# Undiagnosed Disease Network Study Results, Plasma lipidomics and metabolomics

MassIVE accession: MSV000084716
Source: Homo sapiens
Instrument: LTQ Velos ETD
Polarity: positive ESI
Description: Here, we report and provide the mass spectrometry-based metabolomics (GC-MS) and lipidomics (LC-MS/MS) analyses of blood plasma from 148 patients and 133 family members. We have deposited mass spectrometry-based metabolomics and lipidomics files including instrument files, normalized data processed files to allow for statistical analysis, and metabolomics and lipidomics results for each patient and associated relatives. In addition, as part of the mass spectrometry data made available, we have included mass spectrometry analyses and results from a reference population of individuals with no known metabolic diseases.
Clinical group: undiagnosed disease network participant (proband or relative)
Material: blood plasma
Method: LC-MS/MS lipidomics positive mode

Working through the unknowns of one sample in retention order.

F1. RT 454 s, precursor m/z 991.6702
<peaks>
496.348 (100)
599.440 (32) (C29H64N2O8P+)
478.356 (17) (C25H54NO3P2+)
510.357 (7)
</peaks>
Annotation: Composition C48H101N2O14P2+; not identified further. This scan alone may not settle the call. Estimated probability 0.96.

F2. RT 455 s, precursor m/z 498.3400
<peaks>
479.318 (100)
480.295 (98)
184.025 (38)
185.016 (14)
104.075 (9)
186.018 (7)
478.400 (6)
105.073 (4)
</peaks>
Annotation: Best ion formula, uncertain: C27H48NO7+. This scan alone may not settle the call. Some main peaks are unassigned, so the spectrum may be mixed.

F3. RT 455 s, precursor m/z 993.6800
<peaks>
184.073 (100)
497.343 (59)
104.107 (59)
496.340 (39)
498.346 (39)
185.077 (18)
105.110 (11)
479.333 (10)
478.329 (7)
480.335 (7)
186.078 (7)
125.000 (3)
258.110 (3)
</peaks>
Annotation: Best ion formula, uncertain: C48H101N2O14P2+. The selected precursor is its M+2 isotope peak. Estimated probability 0.55.

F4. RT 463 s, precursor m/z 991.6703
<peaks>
496.306 (100) (C30H42NO5+)
599.381 (35) (C29H61O8P2+)
478.306 (16)
510.407 (7)
</peaks>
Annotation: Composition C48H101N2O14P2+; not identified further. This scan alone may not settle the call. Estimated probability 0.97.

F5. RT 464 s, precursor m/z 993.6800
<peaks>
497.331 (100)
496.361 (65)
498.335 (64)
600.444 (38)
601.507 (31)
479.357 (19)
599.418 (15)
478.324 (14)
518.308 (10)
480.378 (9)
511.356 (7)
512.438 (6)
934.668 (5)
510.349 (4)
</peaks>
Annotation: Best ion formula, uncertain: C48H101N2O14P2+. The selected precursor is its M+2 isotope peak. Estimated probability 0.53.

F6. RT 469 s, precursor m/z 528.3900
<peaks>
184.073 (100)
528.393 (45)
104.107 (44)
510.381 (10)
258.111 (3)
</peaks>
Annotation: Neutral losses: H2O to 510.381. Low-mass fragments fit 104.107 C5H14NO+.

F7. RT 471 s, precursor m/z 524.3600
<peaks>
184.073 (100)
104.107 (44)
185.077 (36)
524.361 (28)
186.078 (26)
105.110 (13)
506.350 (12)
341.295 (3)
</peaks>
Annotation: Composition C26H53NO7P+; not identified further. Class: Glycerophospholipids. The selected precursor is its M+2 isotope peak. Estimated probability 0.93.

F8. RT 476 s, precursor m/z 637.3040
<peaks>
581.244 (100) (C29H43O8P2+ (loss of C4H8))
525.182 (57) (C25H35O8P2+)
582.248 (44)
393.087 (37) (C15H23O8P2+)
526.185 (21)
337.025 (20)
637.307 (10) (precursor)
469.119 (10) (C21H27O8P2+)
394.091 (7)
147.117 (4) (C11H15+)
239.048 (4)
583.249 (3)
338.028 (3)
470.122 (3)
295.110 (3)
</peaks>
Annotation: Best ion formula, uncertain: C33H51O8P2+. Estimated probability 0.58.
Ranked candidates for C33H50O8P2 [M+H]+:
- CC(C)(C)c1ccc(OP2(=O)OCC3(CO2)COP(=O)(Oc2ccc(C(C)(C)C)cc2C(C)(C)C)OC3)c(C(C)(C)C)c1, p=47%
- none of these, p=53%

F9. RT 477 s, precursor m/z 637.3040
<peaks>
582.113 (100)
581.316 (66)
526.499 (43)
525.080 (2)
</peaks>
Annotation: Best ion formula, uncertain: C33H51O8P2+. Another ion of the same compound would help confirm this. Some main peaks are unassigned, so the spectrum may be mixed.

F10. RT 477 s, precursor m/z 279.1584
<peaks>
149.023 (100) (C8H5O3+)
109.101 (3)
137.134 (3)
95.085 (3)
123.116 (3)
261.220 (3)
173.130 (2)
</peaks>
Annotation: Tentatively Dibutyl phthalate, CCCCOC(=O)c1ccccc1C(=O)OCCCC or a related isomer (C16H22O4, [M+H]+). Class: Benzene and substituted derivatives. Estimated probability 0.52.
Ranked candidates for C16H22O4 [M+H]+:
- Dibutyl phthalate, CCCCOC(=O)c1ccccc1C(=O)OCCCC, p=52%
- Diisobutyl phthalate, CC(C)COC(=O)c1ccccc1C(=O)OCC(C)C, p=7%
- MEHP, CCCCC(CC)COC(=O)c1ccccc1C(=O)O, p=5%
- none of these, p=36%

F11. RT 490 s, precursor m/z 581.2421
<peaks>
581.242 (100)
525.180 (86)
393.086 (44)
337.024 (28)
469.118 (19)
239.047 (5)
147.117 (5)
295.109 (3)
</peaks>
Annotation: Neutral losses: C4H8 to 525.180. Low-mass fragments fit 147.117 C11H15+.

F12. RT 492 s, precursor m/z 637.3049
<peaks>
581.242 (100) (C29H43O8P2+ (loss of C4H8))
525.180 (38) (C25H35O8P2+)
393.086 (15) (C15H23O8P2+)
637.305 (14) (precursor)
337.024 (7) (C11H15O8P2+)
469.117 (4) (C21H27O8P2+)
</peaks>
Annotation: Best ion formula, uncertain: C33H51O8P2+. Another ion of the same compound would help confirm this. Estimated probability 0.68.

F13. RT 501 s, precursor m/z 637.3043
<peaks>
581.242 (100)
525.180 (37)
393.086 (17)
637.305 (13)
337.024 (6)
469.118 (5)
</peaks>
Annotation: Neutral losses: C4H8 to 581.242. Tentative formulas, best first: C29H49O15+ 0.85. The first would be C29H48O15 as [M+H]+. Under C29H49O15+: main product ions: 581.242 C25H41O15+, 525.180 C21H33O15+, 469.118 C17H25O15+, 393.086 C11H21O15+, 337.024 C7H13O15+.

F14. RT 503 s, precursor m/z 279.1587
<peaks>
149.023 (100) (C8H5O3+)
95.085 (5) (C7H11+)
109.101 (3)
123.117 (3)
137.133 (2)
223.167 (2)
261.221 (2)
257.254 (2)
</peaks>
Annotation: Tentatively Dibutyl phthalate, CCCCOC(=O)c1ccccc1C(=O)OCCCC or a related isomer (C16H22O4, [M+H]+). Class: Benzene and substituted derivatives. Estimated probability 0.52.
Ranked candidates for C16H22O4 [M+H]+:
- Dibutyl phthalate, CCCCOC(=O)c1ccccc1C(=O)OCCCC, p=52%
- Diisobutyl phthalate, CC(C)COC(=O)c1ccccc1C(=O)OCC(C)C, p=7%
- MEHP, CCCCC(CC)COC(=O)c1ccccc1C(=O)O, p=5%
- none of these, p=36%

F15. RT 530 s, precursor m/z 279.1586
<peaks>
149.023 (100) (C8H5O3+)
95.086 (3)
261.220 (3)
123.117 (2)
</peaks>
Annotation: Tentatively Dibutyl phthalate, CCCCOC(=O)c1ccccc1C(=O)OCCCC or a related isomer (C16H22O4, [M+H]+). Class: Benzene and substituted derivatives. Estimated probability 0.51.
Ranked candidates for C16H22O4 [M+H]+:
- Dibutyl phthalate, CCCCOC(=O)c1ccccc1C(=O)OCCCC, p=51%
- Diisobutyl phthalate, CC(C)COC(=O)c1ccccc1C(=O)OCC(C)C, p=7%
- MEHP, CCCCC(CC)COC(=O)c1ccccc1C(=O)O, p=5%
- none of these, p=37%
